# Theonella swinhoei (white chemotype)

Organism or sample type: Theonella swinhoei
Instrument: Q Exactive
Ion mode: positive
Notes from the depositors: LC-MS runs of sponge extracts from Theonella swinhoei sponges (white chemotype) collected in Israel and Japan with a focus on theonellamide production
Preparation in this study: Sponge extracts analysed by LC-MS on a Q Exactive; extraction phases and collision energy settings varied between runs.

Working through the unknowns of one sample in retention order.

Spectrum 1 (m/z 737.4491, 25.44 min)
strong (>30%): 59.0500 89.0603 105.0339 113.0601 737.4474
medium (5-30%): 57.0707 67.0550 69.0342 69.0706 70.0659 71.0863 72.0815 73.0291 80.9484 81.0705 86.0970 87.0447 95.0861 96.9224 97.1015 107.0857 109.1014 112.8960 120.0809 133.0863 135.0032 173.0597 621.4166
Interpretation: By mass alone: 133.0863 C6H13O3+, 120.0809 C8H10N+, 113.0601 C6H9O2+, 109.1014 C8H13+, 107.0857 C8H11+, 97.1015 C7H13+, 95.0861 C7H11+, 89.0603 C4H9O2+, 87.0447 C4H7O2+, 86.0970 C5H12N+, 81.0705 C6H9+, 73.0291 C3H5O2+, 72.0815 C4H10N+, 71.0863 C5H11+, 70.0659 C4H8N+, 69.0706 C5H9+, 69.0342 C4H5O+, 67.0550 C5H7+, 59.0500 C3H7O+, 57.0707 C4H9+. Often a marker: 133.0863 (polyethylene glycol unit), 89.0603 (polyethylene glycol unit), 86.0970 (leucine or isoleucine immonium); isomers are possible. No confident formula. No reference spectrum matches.

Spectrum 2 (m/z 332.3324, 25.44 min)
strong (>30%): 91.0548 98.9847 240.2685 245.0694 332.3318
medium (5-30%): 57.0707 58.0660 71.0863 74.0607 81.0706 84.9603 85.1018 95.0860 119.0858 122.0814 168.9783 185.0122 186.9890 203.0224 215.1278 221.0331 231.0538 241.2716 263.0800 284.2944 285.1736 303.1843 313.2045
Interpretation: By mass alone: 122.0814 C4H12NO3+, 119.0858 C9H11+, 95.0860 C7H11+, 91.0548 C7H7+, 85.1018 C6H13+, 81.0706 C6H9+, 74.0607 C3H8NO+, 71.0863 C5H11+, 58.0660 C3H8N+. Often a marker: 91.0548 (benzyl or tropylium); isomers are possible. No confident formula. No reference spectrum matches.

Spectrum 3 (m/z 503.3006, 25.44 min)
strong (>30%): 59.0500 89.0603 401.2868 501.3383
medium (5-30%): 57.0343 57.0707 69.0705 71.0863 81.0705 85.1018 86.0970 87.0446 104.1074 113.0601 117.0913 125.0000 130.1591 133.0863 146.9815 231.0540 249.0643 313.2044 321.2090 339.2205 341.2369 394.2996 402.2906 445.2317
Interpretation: By mass alone: 133.0863 C6H13O3+, 130.1591 C8H20N+, 117.0913 C6H13O2+, 113.0601 C6H9O2+, 104.1074 C5H14NO+, 89.0603 C4H9O2+, 87.0446 C4H7O2+, 86.0970 C5H12N+, 85.1018 C6H13+, 81.0705 C6H9+, 71.0863 C5H11+, 69.0705 C5H9+, 59.0500 C3H7O+, 57.0707 C4H9+, 57.0343 C3H5O+. Often a marker: 133.0863 (polyethylene glycol unit), 104.1074 (choline), 89.0603 (polyethylene glycol unit); isomers are possible. No confident formula. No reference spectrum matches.

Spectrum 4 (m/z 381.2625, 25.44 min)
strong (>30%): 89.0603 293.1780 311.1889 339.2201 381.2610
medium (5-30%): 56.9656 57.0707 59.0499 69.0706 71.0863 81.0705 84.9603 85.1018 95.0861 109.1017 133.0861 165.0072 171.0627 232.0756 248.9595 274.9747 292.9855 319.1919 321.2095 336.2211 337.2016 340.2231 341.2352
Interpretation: By mass alone: 133.0861 C6H13O3+, 109.1017 C8H13+, 95.0861 C7H11+, 89.0603 C4H9O2+, 85.1018 C6H13+, 81.0705 C6H9+, 71.0863 C5H11+, 69.0706 C5H9+, 59.0499 C3H7O+. Often a marker: 89.0603 (polyethylene glycol unit); isomers are possible. No confident formula. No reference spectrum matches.

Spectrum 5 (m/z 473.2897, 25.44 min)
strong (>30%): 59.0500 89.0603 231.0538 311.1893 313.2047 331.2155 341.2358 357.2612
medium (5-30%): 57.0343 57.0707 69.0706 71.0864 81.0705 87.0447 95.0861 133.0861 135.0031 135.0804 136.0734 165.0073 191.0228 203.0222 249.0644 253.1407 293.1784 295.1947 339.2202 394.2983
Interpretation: By mass alone: 133.0861 C6H13O3+, 95.0861 C7H11+, 89.0603 C4H9O2+, 87.0447 C4H7O2+, 81.0705 C6H9+, 71.0864 C5H11+, 69.0706 C5H9+, 59.0500 C3H7O+, 57.0707 C4H9+, 57.0343 C3H5O+. Often a marker: 89.0603 (polyethylene glycol unit); isomers are possible. No confident formula. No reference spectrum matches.

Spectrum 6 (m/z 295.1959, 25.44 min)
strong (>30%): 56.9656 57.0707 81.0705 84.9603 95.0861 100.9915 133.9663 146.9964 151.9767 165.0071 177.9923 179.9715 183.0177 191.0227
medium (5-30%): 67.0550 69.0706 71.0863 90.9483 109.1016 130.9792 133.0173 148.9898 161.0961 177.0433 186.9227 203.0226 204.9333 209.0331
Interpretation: By mass alone: 109.1016 C8H13+, 95.0861 C7H11+, 81.0705 C6H9+, 71.0863 C5H11+, 69.0706 C5H9+, 67.0550 C5H7+. No confident formula. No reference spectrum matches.

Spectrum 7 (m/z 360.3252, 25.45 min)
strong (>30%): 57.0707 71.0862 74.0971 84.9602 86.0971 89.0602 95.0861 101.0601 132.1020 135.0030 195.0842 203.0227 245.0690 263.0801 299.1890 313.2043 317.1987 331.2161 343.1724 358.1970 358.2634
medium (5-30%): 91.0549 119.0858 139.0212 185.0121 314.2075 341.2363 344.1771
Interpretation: By mass alone: 119.0858 C9H11+, 101.0601 C5H9O2+, 95.0861 C7H11+, 91.0549 C7H7+, 89.0602 C4H9O2+, 86.0971 C5H12N+, 74.0971 C4H12N+, 71.0862 C5H11+, 57.0707 C4H9+. Often a marker: 91.0549 (benzyl or tropylium), 89.0602 (polyethylene glycol unit), 86.0971 (leucine or isoleucine immonium); isomers are possible. No confident formula. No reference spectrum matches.

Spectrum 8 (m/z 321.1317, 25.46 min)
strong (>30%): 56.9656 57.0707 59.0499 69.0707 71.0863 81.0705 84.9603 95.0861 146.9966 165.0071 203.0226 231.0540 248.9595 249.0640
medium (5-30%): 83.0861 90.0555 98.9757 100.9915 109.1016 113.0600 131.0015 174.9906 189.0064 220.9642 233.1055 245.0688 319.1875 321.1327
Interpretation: By mass alone: 113.0600 C6H9O2+, 109.1016 C8H13+, 95.0861 C7H11+, 90.0555 C3H8NO2+, 83.0861 C6H11+, 81.0705 C6H9+, 71.0863 C5H11+, 69.0707 C5H9+, 59.0499 C3H7O+. No confident formula. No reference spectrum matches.

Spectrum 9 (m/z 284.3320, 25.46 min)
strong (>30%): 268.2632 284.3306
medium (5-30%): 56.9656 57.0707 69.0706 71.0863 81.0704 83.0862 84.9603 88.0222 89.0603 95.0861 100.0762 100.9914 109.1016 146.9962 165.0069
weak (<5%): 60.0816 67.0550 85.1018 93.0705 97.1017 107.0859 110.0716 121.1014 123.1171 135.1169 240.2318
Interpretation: By mass alone: 85.1018 C6H13+, 83.0862 C6H11+, 81.0704 C6H9+, 71.0863 C5H11+, 69.0706 C5H9+, 67.0550 C5H7+, 60.0816 C3H10N+, 57.0707 C4H9+. No confident formula. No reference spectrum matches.

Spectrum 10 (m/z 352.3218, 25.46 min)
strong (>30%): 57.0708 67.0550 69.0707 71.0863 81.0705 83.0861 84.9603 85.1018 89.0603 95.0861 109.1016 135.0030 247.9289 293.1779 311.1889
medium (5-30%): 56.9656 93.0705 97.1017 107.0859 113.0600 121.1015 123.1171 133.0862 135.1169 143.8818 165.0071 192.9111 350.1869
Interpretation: By mass alone: 135.1169 C10H15+, 133.0862 C6H13O3+, 123.1171 C9H15+, 121.1015 C9H13+, 113.0600 C6H9O2+, 109.1016 C8H13+, 107.0859 C8H11+, 97.1017 C7H13+, 95.0861 C7H11+, 93.0705 C7H9+, 89.0603 C4H9O2+, 85.1018 C6H13+, 83.0861 C6H11+, 81.0705 C6H9+, 71.0863 C5H11+, 69.0707 C5H9+, 67.0550 C5H7+. Often a marker: 133.0862 (polyethylene glycol unit), 89.0603 (polyethylene glycol unit); isomers are possible. No confident formula. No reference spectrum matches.

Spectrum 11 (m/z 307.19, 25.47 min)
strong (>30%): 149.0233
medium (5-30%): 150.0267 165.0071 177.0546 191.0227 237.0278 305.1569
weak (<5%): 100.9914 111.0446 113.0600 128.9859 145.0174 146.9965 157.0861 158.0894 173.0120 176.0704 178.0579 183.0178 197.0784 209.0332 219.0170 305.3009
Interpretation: No confident formula. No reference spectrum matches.

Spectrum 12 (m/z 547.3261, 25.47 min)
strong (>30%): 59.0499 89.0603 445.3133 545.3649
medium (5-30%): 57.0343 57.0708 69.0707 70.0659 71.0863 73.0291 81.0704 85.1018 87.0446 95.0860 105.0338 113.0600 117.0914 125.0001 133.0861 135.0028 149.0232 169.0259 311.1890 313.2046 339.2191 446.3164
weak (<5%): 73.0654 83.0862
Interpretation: By mass alone: 133.0861 C6H13O3+, 117.0914 C6H13O2+, 113.0600 C6H9O2+, 95.0860 C7H11+, 89.0603 C4H9O2+, 87.0446 C4H7O2+, 85.1018 C6H13+, 81.0704 C6H9+, 73.0291 C3H5O2+, 71.0863 C5H11+, 70.0659 C4H8N+, 69.0707 C5H9+, 59.0499 C3H7O+, 57.0343 C3H5O+. Often a marker: 133.0861 (polyethylene glycol unit), 89.0603 (polyethylene glycol unit); isomers are possible. No confident formula. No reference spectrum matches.

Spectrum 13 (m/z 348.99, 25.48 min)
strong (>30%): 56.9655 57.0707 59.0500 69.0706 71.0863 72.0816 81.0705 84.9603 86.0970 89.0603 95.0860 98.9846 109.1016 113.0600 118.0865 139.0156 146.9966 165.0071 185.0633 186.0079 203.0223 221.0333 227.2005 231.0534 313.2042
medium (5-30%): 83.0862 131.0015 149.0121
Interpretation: By mass alone: 118.0865 C5H12NO2+, 113.0600 C6H9O2+, 109.1016 C8H13+, 95.0860 C7H11+, 89.0603 C4H9O2+, 86.0970 C5H12N+, 83.0862 C6H11+, 81.0705 C6H9+, 72.0816 C4H10N+, 71.0863 C5H11+, 69.0706 C5H9+, 59.0500 C3H7O+, 57.0707 C4H9+. Often a marker: 89.0603 (polyethylene glycol unit), 86.0970 (leucine or isoleucine immonium); isomers are possible. No confident formula. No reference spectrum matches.

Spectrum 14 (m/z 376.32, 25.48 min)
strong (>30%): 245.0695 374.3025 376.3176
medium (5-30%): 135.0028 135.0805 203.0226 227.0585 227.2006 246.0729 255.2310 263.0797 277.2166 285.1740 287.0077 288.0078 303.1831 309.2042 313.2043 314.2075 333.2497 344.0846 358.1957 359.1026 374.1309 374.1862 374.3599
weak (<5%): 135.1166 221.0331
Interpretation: No confident formula. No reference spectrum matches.

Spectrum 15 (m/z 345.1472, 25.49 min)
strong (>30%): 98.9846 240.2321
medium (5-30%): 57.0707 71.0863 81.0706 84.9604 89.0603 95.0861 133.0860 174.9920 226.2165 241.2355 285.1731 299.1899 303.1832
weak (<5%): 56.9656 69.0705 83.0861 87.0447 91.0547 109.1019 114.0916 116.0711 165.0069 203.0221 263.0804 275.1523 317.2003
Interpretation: By mass alone: 95.0861 C7H11+, 89.0603 C4H9O2+, 81.0706 C6H9+, 71.0863 C5H11+. Often a marker: 89.0603 (polyethylene glycol unit); isomers are possible. No confident formula. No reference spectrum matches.

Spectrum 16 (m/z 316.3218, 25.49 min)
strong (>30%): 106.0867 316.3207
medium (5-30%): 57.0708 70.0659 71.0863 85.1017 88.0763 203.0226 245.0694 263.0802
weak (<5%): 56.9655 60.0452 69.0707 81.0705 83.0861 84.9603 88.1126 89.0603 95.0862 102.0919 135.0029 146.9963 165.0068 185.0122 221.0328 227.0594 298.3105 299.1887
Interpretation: By mass alone: 106.0867 C4H12NO2+, 102.0919 C5H12NO+, 95.0862 C7H11+, 88.0763 C4H10NO+, 85.1017 C6H13+, 71.0863 C5H11+, 70.0659 C4H8N+, 69.0707 C5H9+, 60.0452 C2H6NO+. No confident formula. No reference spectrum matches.

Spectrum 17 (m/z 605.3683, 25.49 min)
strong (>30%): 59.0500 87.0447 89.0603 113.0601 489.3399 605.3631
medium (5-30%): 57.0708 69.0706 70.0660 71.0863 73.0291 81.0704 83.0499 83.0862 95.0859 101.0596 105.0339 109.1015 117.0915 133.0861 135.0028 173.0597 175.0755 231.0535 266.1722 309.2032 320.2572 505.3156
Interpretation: By mass alone: 133.0861 C6H13O3+, 117.0915 C6H13O2+, 113.0601 C6H9O2+, 109.1015 C8H13+, 95.0859 C7H11+, 89.0603 C4H9O2+, 87.0447 C4H7O2+, 83.0862 C6H11+, 83.0499 C5H7O+, 81.0704 C6H9+, 73.0291 C3H5O2+, 71.0863 C5H11+, 70.0660 C4H8N+, 69.0706 C5H9+, 59.0500 C3H7O+. Often a marker: 133.0861 (polyethylene glycol unit), 89.0603 (polyethylene glycol unit); isomers are possible. No confident formula. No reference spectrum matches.

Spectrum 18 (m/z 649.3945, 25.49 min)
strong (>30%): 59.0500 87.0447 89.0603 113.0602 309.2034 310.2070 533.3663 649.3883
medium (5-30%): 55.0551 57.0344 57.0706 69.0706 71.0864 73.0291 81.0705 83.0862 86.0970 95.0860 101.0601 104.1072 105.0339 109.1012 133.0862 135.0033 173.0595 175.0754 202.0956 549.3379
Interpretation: By mass alone: 133.0862 C6H13O3+, 113.0602 C6H9O2+, 109.1012 C8H13+, 104.1072 C5H14NO+, 101.0601 C5H9O2+, 95.0860 C7H11+, 89.0603 C4H9O2+, 87.0447 C4H7O2+, 86.0970 C5H12N+, 83.0862 C6H11+, 81.0705 C6H9+, 73.0291 C3H5O2+, 71.0864 C5H11+, 69.0706 C5H9+, 59.0500 C3H7O+, 57.0706 C4H9+. Often a marker: 133.0862 (polyethylene glycol unit), 89.0603 (polyethylene glycol unit); isomers are possible. No confident formula. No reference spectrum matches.

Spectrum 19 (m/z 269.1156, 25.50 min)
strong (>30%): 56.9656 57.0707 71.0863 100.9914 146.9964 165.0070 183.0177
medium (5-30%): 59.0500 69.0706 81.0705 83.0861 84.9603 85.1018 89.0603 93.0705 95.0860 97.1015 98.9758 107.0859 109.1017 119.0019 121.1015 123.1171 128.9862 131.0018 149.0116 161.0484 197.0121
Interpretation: By mass alone: 123.1171 C9H15+, 121.1015 C9H13+, 109.1017 C8H13+, 107.0859 C8H11+, 97.1015 C7H13+, 95.0860 C7H11+, 93.0705 C7H9+, 89.0603 C4H9O2+, 85.1018 C6H13+, 83.0861 C6H11+, 81.0705 C6H9+, 71.0863 C5H11+, 69.0706 C5H9+, 59.0500 C3H7O+, 57.0707 C4H9+. No confident formula. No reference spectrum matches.
